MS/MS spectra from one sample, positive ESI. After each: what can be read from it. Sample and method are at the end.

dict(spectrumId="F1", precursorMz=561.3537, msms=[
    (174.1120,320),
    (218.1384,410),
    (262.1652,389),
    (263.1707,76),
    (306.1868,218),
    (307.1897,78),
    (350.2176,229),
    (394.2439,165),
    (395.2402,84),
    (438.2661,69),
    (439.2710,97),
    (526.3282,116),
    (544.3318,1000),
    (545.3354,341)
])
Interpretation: Best ion formula, uncertain: C24H53N2O12+. Estimated probability 0.73. Eluted at 166 s.
Chance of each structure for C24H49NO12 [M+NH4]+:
  0.12 CC(=O)NCCOCCOCCOCCOCCOCCOCCOCCOCCOCCOCCO (in silico)
  0.04 CC(=O)N(CCOCCOCCOCCOCCO)CCOCCOCCOCCOCCOCCO (in silico)
  0.84 other
Assigned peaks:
  174.1120 C8H16NO3+
  218.1384 C10H20NO4+
  262.1652 C12H24NO5+
  306.1868 C21H24NO+
  544.3318 C24H50NO12+ (NH3 lost)

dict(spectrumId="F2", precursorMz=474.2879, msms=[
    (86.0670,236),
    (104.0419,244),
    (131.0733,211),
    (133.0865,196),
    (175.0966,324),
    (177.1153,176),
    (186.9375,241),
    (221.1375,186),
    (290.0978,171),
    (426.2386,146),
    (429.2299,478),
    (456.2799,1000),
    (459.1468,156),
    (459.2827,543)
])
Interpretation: Neutral losses: H2O to 456.2799, C2H7N to 429.2299. Eluted at 159 s.

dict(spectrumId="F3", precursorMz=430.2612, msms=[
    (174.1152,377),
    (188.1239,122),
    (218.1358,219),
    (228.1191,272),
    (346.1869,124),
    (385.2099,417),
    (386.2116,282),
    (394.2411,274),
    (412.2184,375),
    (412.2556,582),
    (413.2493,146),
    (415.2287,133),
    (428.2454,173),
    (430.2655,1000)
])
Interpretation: Neutral losses: 2 H2O to 394.2411. Eluted at 145 s.

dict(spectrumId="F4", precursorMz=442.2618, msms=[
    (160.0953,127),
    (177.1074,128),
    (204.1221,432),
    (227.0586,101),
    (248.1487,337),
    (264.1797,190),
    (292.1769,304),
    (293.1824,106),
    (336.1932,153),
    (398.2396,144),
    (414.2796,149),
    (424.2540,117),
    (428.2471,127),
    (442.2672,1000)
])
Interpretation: Ion C19H40NO10+, likely [M+H]+ of C19H39NO10; structure open. A better scan would help confirm this. Estimated probability 0.70. Eluted at 148 s.
Chance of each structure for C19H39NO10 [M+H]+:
  0.12 O=CN(CCOCCOCCOCCO)CCOCCOCCOCCOCCO (in silico)
  0.88 other
Assigned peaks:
  160.0953 C7H14NO3+
  204.1221 C9H18NO4+
  248.1487 C11H22NO5+
  264.1797 C12H26NO5+
  292.1769 C13H26NO6+
  398.2396 C17H36NO9+ (C2H4O lost)
  424.2540 C19H38NO9+ (H2O lost)
  428.2471 C18H38NO10+ (CH2 lost)
  442.2672 C19H40NO10+ precursor

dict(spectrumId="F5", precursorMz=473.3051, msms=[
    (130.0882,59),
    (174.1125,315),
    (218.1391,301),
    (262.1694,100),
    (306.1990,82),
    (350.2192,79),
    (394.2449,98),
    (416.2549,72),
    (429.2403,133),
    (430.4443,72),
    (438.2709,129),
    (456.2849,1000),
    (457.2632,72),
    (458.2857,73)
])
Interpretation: Best ion formula, uncertain: C20H45N2O10+. Another ion of the same compound would help confirm this. Estimated probability 0.68. Eluted at 154 s.
Assigned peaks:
  174.1125 C8H16NO3+
  218.1391 C10H20NO4+
  394.2449 C18H36NO8+ (C2H9NO2 lost)
  429.2403 C17H37N2O10+ (C3H8 lost)
  438.2709 C20H40NO9+ (H2O + NH3 lost)
  456.2849 C20H42NO10+ (NH3 lost)

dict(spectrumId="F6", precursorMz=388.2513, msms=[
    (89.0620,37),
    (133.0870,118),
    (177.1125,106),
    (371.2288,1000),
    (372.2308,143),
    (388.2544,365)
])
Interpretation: [M+NH4]+ of C16H34O9, probably Octaethylene glycol, OCCOCCOCCOCCOCCOCCOCCOCCO. Class: Organooxygen compounds. Estimated probability 0.89. Eluted at 147 s.
Chance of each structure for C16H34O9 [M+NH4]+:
  0.89 Octaethylene glycol, OCCOCCOCCOCCOCCOCCOCCOCCO
  0.11 other
Assigned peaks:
  133.0870 C6H13O3+ (*CCOCCOCCO)
  177.1125 C8H17O4+ (*CCOCCOCCOCCO)
  371.2288 C16H35O9+ (NH3 lost)
  388.2544 C16H38NO9+ precursor

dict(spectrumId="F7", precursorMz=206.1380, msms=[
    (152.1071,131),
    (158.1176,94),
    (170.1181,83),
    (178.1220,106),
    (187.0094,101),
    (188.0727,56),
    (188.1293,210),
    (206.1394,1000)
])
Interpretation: Best ion formula, uncertain: C9H20NO4+. Estimated probability 0.73. Eluted at 166 s.
Assigned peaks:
  152.1071 C9H14NO+ (3 H2O lost)
  158.1176 C8H16NO2+ (CH4O2 lost)
  170.1181 C9H16NO2+ (2 H2O lost)
  188.1293 C9H18NO3+ (H2O lost)
  206.1394 C9H20NO4+ precursor

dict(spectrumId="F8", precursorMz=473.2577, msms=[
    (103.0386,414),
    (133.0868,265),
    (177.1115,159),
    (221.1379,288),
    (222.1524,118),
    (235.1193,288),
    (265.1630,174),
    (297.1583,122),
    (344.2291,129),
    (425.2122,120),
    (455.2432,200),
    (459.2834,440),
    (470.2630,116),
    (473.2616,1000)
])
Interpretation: Best ion formula, uncertain: C20H41O12+. Estimated probability 0.83. Eluted at 165 s.
Assigned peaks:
  103.0386 C4H7O3+
  133.0868 C6H13O3+
  177.1115 C8H17O4+
  221.1379 C10H21O5+
  235.1193 C10H19O6+
  265.1630 C12H25O6+
  455.2432 C20H39O11+ (H2O lost)
  473.2616 C20H41O12+ precursor

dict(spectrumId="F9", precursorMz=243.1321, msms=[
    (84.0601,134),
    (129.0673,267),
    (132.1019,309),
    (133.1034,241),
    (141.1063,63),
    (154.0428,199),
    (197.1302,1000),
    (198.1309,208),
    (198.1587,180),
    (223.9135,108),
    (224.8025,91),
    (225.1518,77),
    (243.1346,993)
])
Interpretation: Ion C11H19N2O4+, likely [M+H]+ of C11H18N2O4; structure open. Class: Carboxylic acids and derivatives. Estimated probability 0.78. Eluted at 145 s.
Chance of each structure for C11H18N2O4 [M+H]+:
  0.27 Pyroglutamylleucine, CC(C)CC(NC(=O)C1CCC(=O)N1)C(=O)O
  0.05 PyroglutamylIsoleucine, CCC(C)C(NC(=O)C1CCC(=O)N1)C(=O)O
  0.68 other
Assigned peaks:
  129.0673 C5H9N2O2+
  132.1019 C6H14NO2+
  197.1302 C10H17N2O2+ (CH2O2 lost)
  243.1346 C11H19N2O4+ precursor

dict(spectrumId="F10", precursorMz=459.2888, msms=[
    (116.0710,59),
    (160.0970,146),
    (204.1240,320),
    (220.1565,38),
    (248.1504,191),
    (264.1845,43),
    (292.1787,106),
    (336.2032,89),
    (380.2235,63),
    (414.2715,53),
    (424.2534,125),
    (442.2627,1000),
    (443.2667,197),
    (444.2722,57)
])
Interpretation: Best ion formula, uncertain: C19H43N2O10+. Another ion of the same compound would help confirm this. Estimated probability 0.58. Eluted at 151 s.
Assigned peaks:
  116.0710 C5H10NO2+
  160.0970 C7H14NO3+
  204.1240 C9H18NO4+
  248.1504 C11H22NO5+
  380.2235 C17H34NO8+ (C2H9NO2 lost)
  414.2715 C18H40NO9+ (CH3NO lost)
  424.2534 C19H38NO9+ (H2O + NH3 lost)
  442.2627 C19H40NO10+ (NH3 lost)

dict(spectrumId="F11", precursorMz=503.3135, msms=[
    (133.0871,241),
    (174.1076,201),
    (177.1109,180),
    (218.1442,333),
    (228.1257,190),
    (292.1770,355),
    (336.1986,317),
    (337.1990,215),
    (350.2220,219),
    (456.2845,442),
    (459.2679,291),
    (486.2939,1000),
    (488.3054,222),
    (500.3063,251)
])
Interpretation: No confident match or formula. Eluted at 159 s.

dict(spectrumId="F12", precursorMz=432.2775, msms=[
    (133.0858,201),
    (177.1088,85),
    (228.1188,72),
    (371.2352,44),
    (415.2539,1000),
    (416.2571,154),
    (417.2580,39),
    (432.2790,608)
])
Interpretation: Tentatively Nonaethylene glycol, OCCOCCOCCOCCOCCOCCOCCOCCOCCO (C18H38O10, [M+NH4]+). Estimated probability 0.65. Eluted at 157 s.
Chance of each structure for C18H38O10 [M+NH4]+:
  0.65 Nonaethylene glycol, OCCOCCOCCOCCOCCOCCOCCOCCOCCO
  0.35 other
Assigned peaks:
  133.0858 C6H13O3+
  415.2539 C18H39O10+ (NH3 lost)
  432.2790 C18H42NO10+ precursor

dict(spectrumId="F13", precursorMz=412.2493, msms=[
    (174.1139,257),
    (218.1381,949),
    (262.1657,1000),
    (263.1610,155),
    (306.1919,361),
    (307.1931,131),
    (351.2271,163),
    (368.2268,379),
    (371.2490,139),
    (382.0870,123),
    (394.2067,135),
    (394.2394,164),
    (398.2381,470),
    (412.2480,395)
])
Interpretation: Best ion formula, uncertain: C18H38NO9+. Another ion of the same compound would help confirm this. Estimated probability 0.59. Eluted at 145 s.
Assigned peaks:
  174.1139 C8H16NO3+
  218.1381 C10H20NO4+
  262.1657 C12H24NO5+
  263.1610 C16H23O3+
  306.1919 C14H28NO6+
  368.2268 C16H34NO8+ (C2H4O lost)
  394.2394 C18H36NO8+ (H2O lost)
  398.2381 C17H36NO9+ (CH2 lost)

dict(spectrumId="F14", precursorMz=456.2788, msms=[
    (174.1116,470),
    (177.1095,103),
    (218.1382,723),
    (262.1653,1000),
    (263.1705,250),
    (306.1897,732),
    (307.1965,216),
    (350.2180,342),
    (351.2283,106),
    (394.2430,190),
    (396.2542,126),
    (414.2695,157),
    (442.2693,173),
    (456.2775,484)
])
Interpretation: Best ion formula, uncertain: C20H42NO10+. Another ion of the same compound would help confirm this. Estimated probability 0.81. Eluted at 155 s.
Assigned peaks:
  174.1116 C8H16NO3+
  218.1382 C10H20NO4+
  262.1653 C12H24NO5+
  306.1897 C14H28NO6+
  350.2180 C16H32NO7+
  394.2430 C18H36NO8+ (C2H6O2 lost)
  396.2542 C18H38NO8+ (C2H4O2 lost)
  414.2695 C18H40NO9+ (C2H2O lost)
  442.2693 C19H40NO10+ (CH2 lost)
  456.2775 C20H42NO10+ precursor

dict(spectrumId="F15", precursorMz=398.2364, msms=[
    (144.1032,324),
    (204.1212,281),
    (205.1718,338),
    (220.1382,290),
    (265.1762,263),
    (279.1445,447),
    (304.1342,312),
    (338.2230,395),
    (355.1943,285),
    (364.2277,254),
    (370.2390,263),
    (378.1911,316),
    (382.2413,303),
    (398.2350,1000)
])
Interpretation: Best ion formula, uncertain: C17H36NO9+. A better scan would help confirm this. Eluted at 151 s.

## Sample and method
Species: Homo sapiens
MS platform: maXis
Study design: Skin swab extracts from human subjects, including lesions, were analysed by LC-MS/MS for untargeted metabolomics. Swabs were arranged on two plates, with blanks, pooled QCs, saline and lotion controls.
Preparation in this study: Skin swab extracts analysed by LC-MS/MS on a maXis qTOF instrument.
Material: skin swab extract
Project: skin swabs
Repository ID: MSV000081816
